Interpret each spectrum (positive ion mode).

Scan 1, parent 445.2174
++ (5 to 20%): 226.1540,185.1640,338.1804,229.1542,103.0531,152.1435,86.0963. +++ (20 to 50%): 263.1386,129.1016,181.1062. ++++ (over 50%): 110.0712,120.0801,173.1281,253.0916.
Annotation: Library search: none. No formula scored well. Fragments with one fitting formula: 152.1435 C10H18N+, 86.0963 C5H12N+. Possible markers: 86.0963 (leucine or isoleucine immonium). tR 306 s.

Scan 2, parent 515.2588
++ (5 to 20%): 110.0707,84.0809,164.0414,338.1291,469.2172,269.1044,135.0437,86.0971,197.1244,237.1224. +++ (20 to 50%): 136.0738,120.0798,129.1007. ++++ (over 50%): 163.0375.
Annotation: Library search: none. No formula scored well. Fragments with one fitting formula: 86.0971 C5H12N+, 84.0809 C5H10N+. tR 319 s.

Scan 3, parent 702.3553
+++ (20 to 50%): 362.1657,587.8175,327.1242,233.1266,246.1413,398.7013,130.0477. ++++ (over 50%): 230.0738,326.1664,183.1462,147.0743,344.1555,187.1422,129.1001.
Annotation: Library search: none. No formula scored well. tR 309 s.

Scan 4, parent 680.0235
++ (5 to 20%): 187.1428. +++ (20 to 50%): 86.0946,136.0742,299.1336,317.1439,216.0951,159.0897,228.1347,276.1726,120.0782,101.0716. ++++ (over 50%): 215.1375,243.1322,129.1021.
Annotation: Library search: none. No formula scored well. Fragments with one fitting formula: 101.0716 C4H9N2O+. tR 318 s.

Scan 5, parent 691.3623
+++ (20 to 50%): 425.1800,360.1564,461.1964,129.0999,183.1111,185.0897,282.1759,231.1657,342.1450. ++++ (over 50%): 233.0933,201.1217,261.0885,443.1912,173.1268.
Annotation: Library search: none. No formula scored well. tR 308 s.

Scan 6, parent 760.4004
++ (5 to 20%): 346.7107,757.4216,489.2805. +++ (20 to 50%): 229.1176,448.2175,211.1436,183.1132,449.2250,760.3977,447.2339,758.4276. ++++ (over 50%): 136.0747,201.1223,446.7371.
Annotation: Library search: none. No formula scored well. tR 305 s.

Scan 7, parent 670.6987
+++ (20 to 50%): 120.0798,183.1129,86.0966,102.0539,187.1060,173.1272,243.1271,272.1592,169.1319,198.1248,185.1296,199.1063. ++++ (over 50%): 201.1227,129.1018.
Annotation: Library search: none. No formula scored well. Fragments with one fitting formula: 102.0539 C4H8NO2+, 86.0966 C5H12N+. Possible markers: 86.0966 (leucine or isoleucine immonium). tR 320 s.

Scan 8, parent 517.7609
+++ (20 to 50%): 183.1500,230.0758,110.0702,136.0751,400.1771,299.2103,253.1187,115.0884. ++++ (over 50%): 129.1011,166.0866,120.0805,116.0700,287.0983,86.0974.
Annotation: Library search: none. No formula scored well. Fragments with one fitting formula: 116.0700 C5H10NO2+, 86.0974 C5H12N+. Possible markers: 86.0974 (leucine or isoleucine immonium). tR 305 s.

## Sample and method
Organism or sample type: Solanum tuberosum
Acquired on: maXis Impact
Study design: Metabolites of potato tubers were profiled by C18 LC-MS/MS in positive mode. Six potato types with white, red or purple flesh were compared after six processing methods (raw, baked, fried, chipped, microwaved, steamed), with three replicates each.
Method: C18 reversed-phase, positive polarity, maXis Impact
Treatment: Baked
Material: potato tuber
Flesh color: White
Strain: Atlantic
Project: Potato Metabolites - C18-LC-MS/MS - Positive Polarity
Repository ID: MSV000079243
